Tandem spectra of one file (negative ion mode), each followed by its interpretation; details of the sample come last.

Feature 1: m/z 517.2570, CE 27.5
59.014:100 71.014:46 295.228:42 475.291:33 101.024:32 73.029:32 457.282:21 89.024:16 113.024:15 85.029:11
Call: Low-mass fragments fit 113.024 C5H5O3-, 101.024 C4H5O3-, 89.024 C3H5O3-, 85.029 C4H5O2-, 73.029 C3H5O2-, 71.014 C3H3O2-, 59.014 C2H3O2-. Often a marker: 113.024 (hexuronic acid or hexose fragment), 89.024 (lactate); isomers are possible.

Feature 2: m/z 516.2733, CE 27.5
516.273:100[C25H43NO8P- (precursor)] 319.228:73 78.959:72[O3P-] 301.217:27[C20H29O2-] 196.038:26[C5H11NO5P-] 219.139:23 59.014:20[C2H3O2-] 140.012:16[C2H7NO4P-] 257.228:14[C19H29-] 175.149:10[C13H19-]
Call: Ion formula C25H43NO8P-; adduct and structure open. Likely class: Glycerophospholipids.

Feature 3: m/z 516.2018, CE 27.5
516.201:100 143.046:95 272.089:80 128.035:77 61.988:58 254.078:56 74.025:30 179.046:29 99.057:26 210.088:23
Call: Formula candidates: C23H27FN7O6- 0.84; C22H34N3O9S- 0.14. Under C23H27FN7O6-: fragments: 254.078 C10H12N3O5-, 210.088 C9H12N3O3-, 179.046 C8H7N2O3-, 143.046 C5H7N2O3-, 128.035 C5H6NO3-, 99.057 C4H7N2O-, 74.025 C2H4NO2-.

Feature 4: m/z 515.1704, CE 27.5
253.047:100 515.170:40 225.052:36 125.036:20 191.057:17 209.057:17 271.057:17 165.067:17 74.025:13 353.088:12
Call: Low-mass fragments fit 165.067 C8H9N2O2-, 125.036 C5H5N2O2-, 74.025 C2H4NO2-. Formula candidates: C25H28ClN4O6- 0.11.

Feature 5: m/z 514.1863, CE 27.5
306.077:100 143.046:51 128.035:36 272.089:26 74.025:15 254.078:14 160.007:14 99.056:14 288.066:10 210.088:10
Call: Formula candidates: C22H32N3O9S- 0.51. The first would be C22H33N3O9S as [M-H]-. Under C22H32N3O9S-: assigned ions: 306.077 C10H16N3O6S-, 288.066 C10H14N3O5S-, 272.089 C10H14N3O6-, 254.078 C10H12N3O5-, 210.088 C9H12N3O3-, 160.007 C5H6NO3S-, 143.046 C5H7N2O3-, 128.035 C5H6NO3-, 99.056 C4H7N2O-, 74.025 C2H4NO2-.

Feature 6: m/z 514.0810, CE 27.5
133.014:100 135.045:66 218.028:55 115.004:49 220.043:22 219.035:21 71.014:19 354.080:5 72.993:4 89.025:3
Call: Low-mass fragments fit 115.004 C4H3O4-, 71.014 C3H3O2-.

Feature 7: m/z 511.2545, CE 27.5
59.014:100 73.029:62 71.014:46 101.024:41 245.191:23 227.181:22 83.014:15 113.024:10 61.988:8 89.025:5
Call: Low-mass fragments fit 101.024 C4H5O3-, 89.025 C3H5O3-, 83.014 C4H3O2-, 73.029 C3H5O2-, 71.014 C3H3O2-, 59.014 C2H3O2-.

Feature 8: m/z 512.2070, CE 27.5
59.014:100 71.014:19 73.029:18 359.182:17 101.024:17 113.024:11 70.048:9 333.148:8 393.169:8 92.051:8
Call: Low-mass fragments fit 113.024 C5H5O3-, 101.024 C4H5O3-, 92.051 C6H6N-, 73.029 C3H5O2-, 71.014 C3H3O2-, 59.014 C2H3O2-. Formula candidates: C23H34N3O8S- 0.44.

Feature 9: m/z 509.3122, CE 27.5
59.014:100[C2H3O2-] 71.014:4[C3H3O2-] 61.988:3
Call: Likely formula C28H46O8 ([M-H]-, ion C28H45O8-).

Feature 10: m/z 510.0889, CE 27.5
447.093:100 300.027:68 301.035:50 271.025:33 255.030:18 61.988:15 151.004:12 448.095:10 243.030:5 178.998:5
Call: Best ion formula, uncertain: C21H20NO14-.

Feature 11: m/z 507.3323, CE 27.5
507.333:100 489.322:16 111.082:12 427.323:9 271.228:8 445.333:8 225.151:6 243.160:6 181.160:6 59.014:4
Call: Mass differences fit H2O to 489.322. Low-mass fragments fit 111.082 C7H11O-, 59.014 C2H3O2-.

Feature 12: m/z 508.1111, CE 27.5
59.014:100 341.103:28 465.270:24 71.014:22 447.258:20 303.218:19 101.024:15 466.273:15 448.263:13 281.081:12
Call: Low-mass fragments fit 101.024 C4H5O3-, 71.014 C3H3O2-, 59.014 C2H3O2-.

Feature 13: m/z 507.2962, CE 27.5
119.050:100[C8H7O-] 163.040:92[C9H7O3-] 507.295:12[C28H43O8- (precursor)]
Call: Likely formula C28H44O8 ([M-H]-, ion C28H43O8-).

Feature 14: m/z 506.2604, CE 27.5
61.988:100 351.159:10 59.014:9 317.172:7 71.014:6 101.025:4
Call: Low-mass fragments fit 71.014 C3H3O2-, 59.014 C2H3O2-.

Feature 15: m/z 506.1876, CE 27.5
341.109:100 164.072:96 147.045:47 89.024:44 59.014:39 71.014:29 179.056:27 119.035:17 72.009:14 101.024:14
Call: Low-mass fragments fit 119.035 C4H7O4-, 101.024 C4H5O3-, 89.024 C3H5O3-, 72.009 C2H2NO2-, 71.014 C3H3O2-, 59.014 C2H3O2-. Often a marker: 89.024 (lactate); isomers are possible.

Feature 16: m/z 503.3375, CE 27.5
503.338:100[C30H47O6- (precursor)] 179.108:7[C11H15O2-] 161.097:6[C11H13O-] 335.223:6[C20H31O4-] 59.014:5[C2H3O2-] 78.959:3 152.996:2 110.985:2 61.988:1 317.212:1
Call: Best ion formula, uncertain: C30H47O6-.

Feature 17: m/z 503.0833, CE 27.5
299.092:100[C17H15O5-] 133.014:74[C4H5O5-] 255.103:68[C16H15O3-] 149.061:60[C9H9O2-] 115.004:58[C4H3O4-] 71.014:32[C3H3O2-] 147.045:22[C9H7O2-] 343.082:19 239.072:10[C15H11O3-] 93.035:10[C6H5O-]
Call: Best ion formula, uncertain: C23H19O13-.

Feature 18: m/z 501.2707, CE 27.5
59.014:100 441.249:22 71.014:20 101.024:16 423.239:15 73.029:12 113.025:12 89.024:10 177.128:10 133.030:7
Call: Low-mass fragments fit 113.025 C5H5O3-, 101.024 C4H5O3-, 89.024 C3H5O3-, 73.029 C3H5O2-, 71.014 C3H3O2-, 59.014 C2H3O2-.

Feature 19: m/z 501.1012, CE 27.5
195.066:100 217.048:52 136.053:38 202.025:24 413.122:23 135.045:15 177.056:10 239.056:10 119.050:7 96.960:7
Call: No annotation.

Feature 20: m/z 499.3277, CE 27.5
59.014:100[C2H3O2-] 365.270:10[C22H37O4-] 177.055:9[C10H9O3-] 71.014:6[C3H3O2-] 457.305:4
Call: Best ion formula, uncertain: C27H47O8-.

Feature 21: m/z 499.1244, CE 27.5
181.051:100[C9H9O4-] 383.114:96[C21H19O7-] 59.014:84[C2H3O2-] 135.045:79[C8H7O2-] 203.071:64[C12H11O3-] 201.056:52[C12H9O3-] 137.061:33[C8H9O2-] 455.134:28 71.014:25[C3H3O2-] 107.050:21[C7H7O-]
Call: Best ion formula, uncertain: C25H23O11-.

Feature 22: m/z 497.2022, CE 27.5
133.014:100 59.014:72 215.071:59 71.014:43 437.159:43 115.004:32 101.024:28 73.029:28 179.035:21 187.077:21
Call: Low-mass fragments fit 115.004 C4H3O4-, 101.024 C4H5O3-, 73.029 C3H5O2-, 71.014 C3H3O2-, 59.014 C2H3O2-.

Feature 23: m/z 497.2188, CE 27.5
423.181:100[C25H27O6- (C3H6O2 lost)] 96.970:63 257.118:63[C16H17O3-] 78.959:43 363.160:38[C23H23O4-] 295.097:27 449.198:25[C27H29O6- (CH4O2 lost)] 467.207:25 296.105:19 293.213:18
Call: Best ion formula, uncertain: C28H33O8-.

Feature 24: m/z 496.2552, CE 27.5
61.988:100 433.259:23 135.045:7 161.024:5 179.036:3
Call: Formula candidates: C25H38NO9- 0.88. Under C25H38NO9-: main product ions: 161.024 C9H5O3-, 135.045 C8H7O2-.

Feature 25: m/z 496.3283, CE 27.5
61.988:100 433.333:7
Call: Best ion formula, uncertain: C27H46NO7-.

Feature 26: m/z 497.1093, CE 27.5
271.061:100[C15H11O5-] 59.014:52[C2H3O2-] 243.066:47[C14H11O4-] 181.051:44[C9H9O4-] 272.068:28 71.014:19[C3H3O2-] 453.119:19 137.061:16[C8H9O2-] 229.050:15[C13H9O4-] 109.030:15[C6H5O2-]
Call: Best ion formula, uncertain: C25H21O11-.

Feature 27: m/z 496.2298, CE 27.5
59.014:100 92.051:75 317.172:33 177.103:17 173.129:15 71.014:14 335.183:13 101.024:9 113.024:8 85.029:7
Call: Low-mass fragments fit 113.024 C5H5O3-, 101.024 C4H5O3-, 92.051 C6H6N-, 85.029 C4H5O2-, 71.014 C3H3O2-, 59.014 C2H3O2-.

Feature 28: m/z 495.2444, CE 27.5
59.014:100[C2H3O2-] 435.223:58 71.014:40[C3H3O2-] 289.166:31[C14H25O6-] 101.024:27[C4H5O3-] 85.029:25[C4H5O2-] 73.029:17[C3H5O2-] 161.046:15[C6H9O5-] 113.024:13[C5H5O3-] 61.988:10
Call: Likely formula C20H36O10 ([M+CH3COO]-, ion C22H39O12-).
Possible structures for C20H36O10 [M+CH3COO]- (probability): C=CC(CCCCC)OC1OC(COC2OC(C)C(O)C(O)C2O)C(O)C(O)C1O (0.24) | other (0.76)

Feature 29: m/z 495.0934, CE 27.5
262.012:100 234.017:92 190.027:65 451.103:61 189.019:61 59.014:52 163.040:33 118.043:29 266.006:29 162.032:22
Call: Low-mass fragments fit 59.014 C2H3O2-.

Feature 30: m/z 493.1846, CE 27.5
59.014:100[C2H3O2-] 101.024:26[C4H5O3-] 71.014:25[C3H3O2-] 73.029:22[C3H5O2-] 61.988:17 113.024:14[C5H5O3-] 89.025:9[C3H5O3-] 161.046:9[C6H9O5-] 135.045:8[C8H7O2-] 449.182:6
Call: Best ion formula, uncertain: C22H34ClO10-.

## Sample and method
Organism listed for the study: Adiantum capillus-veneris
MS platform: Q Exactive
Project: Reference metabolome of Adiantum capillus-veneris, several tissues, redundant spectra removed
